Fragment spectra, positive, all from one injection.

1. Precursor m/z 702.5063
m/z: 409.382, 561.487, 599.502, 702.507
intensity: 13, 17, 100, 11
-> Likely formula C38H72NO8P ([M+H]+, ion C38H73NO8P+). Estimated probability 0.71. RT 6.0 min.
Assigned peaks: 561.487 C36H65O4+ | 702.507 C38H73NO8P+ precursor

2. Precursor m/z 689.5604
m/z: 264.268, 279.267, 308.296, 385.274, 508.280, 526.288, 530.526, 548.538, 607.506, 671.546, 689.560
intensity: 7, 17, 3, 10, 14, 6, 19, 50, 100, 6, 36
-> Likely formula C38H77N2O6P ([M+H]+, ion C38H78N2O6P+). Class: Organic phosphoric acids and derivatives. Estimated probability 0.80. RT 6.6 min.
Assigned peaks: 264.268 C18H34N+ | 548.538 C36H70NO2+ | 671.546 C38H76N2O5P+ | 689.560 C38H78N2O6P+ precursor

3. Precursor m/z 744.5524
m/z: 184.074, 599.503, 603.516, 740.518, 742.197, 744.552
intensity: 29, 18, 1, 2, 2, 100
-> Ion formula probably C41H79NO8P+. Class: Glycerophospholipids. Estimated probability 0.79. RT 6.0 min.
Assigned peaks: 184.074 C5H15NO4P+ | 599.503 C39H67O4+ | 744.552 C41H79NO8P+ precursor

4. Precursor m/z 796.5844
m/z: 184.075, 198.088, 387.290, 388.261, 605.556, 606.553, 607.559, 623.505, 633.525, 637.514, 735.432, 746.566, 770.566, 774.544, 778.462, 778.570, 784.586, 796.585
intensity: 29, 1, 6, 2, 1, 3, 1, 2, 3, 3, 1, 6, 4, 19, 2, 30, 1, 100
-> Ion formula probably C45H83NO8P+. RT 6.4 min.

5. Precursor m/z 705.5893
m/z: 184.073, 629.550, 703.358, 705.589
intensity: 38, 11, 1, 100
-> Likely formula C39H81N2O6P ([M+H]+, ion C39H82N2O6P+). Class: Sphingolipids. Estimated probability 0.75. RT 6.1 min.
Assigned peaks: 184.073 C5H15NO4P+ | 705.589 C39H82N2O6P+ precursor

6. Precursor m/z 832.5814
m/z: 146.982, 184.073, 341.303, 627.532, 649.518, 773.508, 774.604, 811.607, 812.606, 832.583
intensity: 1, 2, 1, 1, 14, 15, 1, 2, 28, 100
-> Ion formula probably C48H83NO8P+. Class: Glycerophospholipids. Estimated probability 0.80. RT 6.9 min.
Assigned peaks: 184.073 C5H15NO4P+ | 627.532 C41H71O4+ | 773.508 C45H74O8P+ | 832.583 C48H83NO8P+ precursor

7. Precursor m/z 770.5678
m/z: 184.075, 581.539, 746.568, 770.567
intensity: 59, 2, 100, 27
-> Ion formula probably C43H81NO8P+. RT 6.4 min.

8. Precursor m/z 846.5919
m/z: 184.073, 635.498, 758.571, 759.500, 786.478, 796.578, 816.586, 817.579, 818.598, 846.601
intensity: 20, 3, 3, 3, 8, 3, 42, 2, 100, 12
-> Neutral losses: CO to 818.598, CH2O to 816.586. RT 6.5 min.

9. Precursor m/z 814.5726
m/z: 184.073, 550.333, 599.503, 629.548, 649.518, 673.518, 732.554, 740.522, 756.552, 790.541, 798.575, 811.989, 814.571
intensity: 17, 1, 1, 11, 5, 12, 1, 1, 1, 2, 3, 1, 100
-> Tentatively the lipid PC O-40:8;O (C48H82NO8P, [M+H-H2O]+). Estimated probability 0.58. RT 6.1 min.
Assigned peaks: 184.073 C5H15NO4P+ | 550.333 C30H49NO6P+ | 599.503 C39H67O4+ | 629.548 C41H73O4+ | 814.571 C48H81NO7P+ precursor

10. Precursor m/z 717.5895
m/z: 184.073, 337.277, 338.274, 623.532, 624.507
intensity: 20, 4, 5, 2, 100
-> Ion formula probably C40H82N2O6P+. RT 6.0 min.

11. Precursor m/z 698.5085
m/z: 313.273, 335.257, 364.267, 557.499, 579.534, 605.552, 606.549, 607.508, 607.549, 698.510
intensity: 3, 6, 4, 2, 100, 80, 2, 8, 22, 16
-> Formula candidates: C37H74NNaO7P+ (score 0.53, explains 85%). If right, neutral C37H74NO7P, [M+Na]+. If C37H74NNaO7P+: peaks explained: 607.508 C34H72O6P+, 605.552 C37H74NaO4+, 579.534 C35H72NaO4+. RT 6.3 min.

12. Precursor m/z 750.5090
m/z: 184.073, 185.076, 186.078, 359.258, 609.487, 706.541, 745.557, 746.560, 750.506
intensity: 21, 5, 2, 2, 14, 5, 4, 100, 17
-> Ion formula C42H73NO8P+; adduct and structure open. A better scan would help confirm this. Some main peaks are unassigned, so the spectrum may be mixed. RT 5.9 min.

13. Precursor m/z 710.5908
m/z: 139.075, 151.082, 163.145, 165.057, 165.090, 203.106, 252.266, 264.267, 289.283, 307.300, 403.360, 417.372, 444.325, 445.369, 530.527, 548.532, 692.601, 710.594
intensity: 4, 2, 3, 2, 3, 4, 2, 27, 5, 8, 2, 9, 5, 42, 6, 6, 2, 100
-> Ion formula probably C42H80NO7+. A better scan would help confirm this. RT 6.8 min.

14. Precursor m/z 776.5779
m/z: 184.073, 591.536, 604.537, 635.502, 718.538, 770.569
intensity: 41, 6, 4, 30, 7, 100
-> Ion formula probably C42H83NO9P+. RT 6.0 min.

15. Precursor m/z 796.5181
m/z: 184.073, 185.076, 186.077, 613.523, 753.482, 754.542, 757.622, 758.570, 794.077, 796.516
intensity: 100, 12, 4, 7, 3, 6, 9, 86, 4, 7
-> Ion formula probably C45H76NNaO7P+. This ion alone may not settle the call. Estimated probability 0.80. RT 6.7 min.

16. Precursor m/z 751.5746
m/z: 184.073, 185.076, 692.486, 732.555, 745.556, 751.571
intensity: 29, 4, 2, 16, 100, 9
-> Ion formula probably C43H80N2O6P+. Some main peaks are unassigned, so the spectrum may be mixed. RT 6.1 min.

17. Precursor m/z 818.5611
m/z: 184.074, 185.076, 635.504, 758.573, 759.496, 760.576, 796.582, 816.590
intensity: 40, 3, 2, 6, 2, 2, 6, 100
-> Ion formula probably C45H82NNaO8P+. This ion alone may not settle the call. RT 6.5 min.

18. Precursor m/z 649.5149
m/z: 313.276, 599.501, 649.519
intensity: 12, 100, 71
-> Ion formula probably C43H69O4+. A better scan would help confirm this. Estimated probability 0.73. RT 6.4 min.
Assigned peaks: 313.276 C19H37O3+ | 599.501 C39H67O4+ | 649.519 C43H69O4+ precursor

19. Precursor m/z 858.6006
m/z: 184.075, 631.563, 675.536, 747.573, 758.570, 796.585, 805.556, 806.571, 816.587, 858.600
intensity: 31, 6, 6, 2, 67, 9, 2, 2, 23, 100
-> Likely formula C50H84NO8P ([M+H]+, ion C50H85NO8P+). Class: Glycerophospholipids. A better scan would help confirm this. Estimated probability 0.82. RT 6.4 min.
Assigned peaks: 184.075 C5H15NO4P+ | 631.563 C41H75O4+ | 816.587 C48H83NO7P+ | 858.600 C50H85NO8P+ precursor

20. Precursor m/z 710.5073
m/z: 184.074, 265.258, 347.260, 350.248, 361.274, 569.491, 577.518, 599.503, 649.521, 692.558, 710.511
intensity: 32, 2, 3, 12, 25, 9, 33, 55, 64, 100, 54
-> Ion formula C40H73NO7P+; adduct and structure open. Class: Glycerophospholipids. A better scan would help confirm this. Estimated probability 0.90. RT 6.4 min.
Assigned peaks: 184.074 C5H15NO4P+ | 350.248 C24H32NO+ | 361.274 C23H37O3+ | 569.491 C38H65O3+ | 577.518 C37H69O4+ | 599.503 C39H67O4+ | 649.521 C39H72NO4P+• | 710.511 C40H73NO7P+ precursor

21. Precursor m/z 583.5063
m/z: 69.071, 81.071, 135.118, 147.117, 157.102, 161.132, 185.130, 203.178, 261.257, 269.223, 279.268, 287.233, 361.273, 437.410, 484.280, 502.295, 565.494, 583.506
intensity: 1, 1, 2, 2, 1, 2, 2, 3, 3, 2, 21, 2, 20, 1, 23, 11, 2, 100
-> Small ions: 157.102 C12H13+, 147.117 C11H15+, 135.118 C10H15+. RT 6.7 min.

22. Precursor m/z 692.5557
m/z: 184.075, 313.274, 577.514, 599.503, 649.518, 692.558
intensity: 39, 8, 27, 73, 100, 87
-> Likely inorganic or metal-containing ion. Estimated probability 0.80. RT 6.4 min.

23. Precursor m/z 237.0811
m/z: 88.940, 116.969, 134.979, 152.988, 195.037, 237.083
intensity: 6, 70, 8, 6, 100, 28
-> Probably not a sample metabolite as such: calcium adduct ion, CaC8H21O3S+. Estimated probability 0.93. RT 6.4 min.

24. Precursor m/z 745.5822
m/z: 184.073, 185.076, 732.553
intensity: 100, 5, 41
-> Probably SM 36:2;O3, C41H81N2O7P, as [M+H]+. Estimated probability 0.82. RT 6.1 min.
Assigned peaks: 184.073 C5H15NO4P+

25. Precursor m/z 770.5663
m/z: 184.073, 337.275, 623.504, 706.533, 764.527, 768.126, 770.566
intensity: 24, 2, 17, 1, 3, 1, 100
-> Ion formula probably C43H81NO8P+. Class: Glycerophospholipids. Estimated probability 0.81. RT 6.0 min.
Assigned peaks: 184.073 C5H15NO4P+ | 337.275 C21H37O3+ | 770.566 C43H81NO8P+ precursor

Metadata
Organism or sample type: Rattus norvegicus
Preparation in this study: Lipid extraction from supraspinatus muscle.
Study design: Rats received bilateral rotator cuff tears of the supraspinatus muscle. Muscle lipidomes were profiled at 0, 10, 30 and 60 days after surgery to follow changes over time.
Sample metadata: time: 60 days after surgery; health: rotator cuff tear; material: supraspinatus muscle; setting: right shoulder
Data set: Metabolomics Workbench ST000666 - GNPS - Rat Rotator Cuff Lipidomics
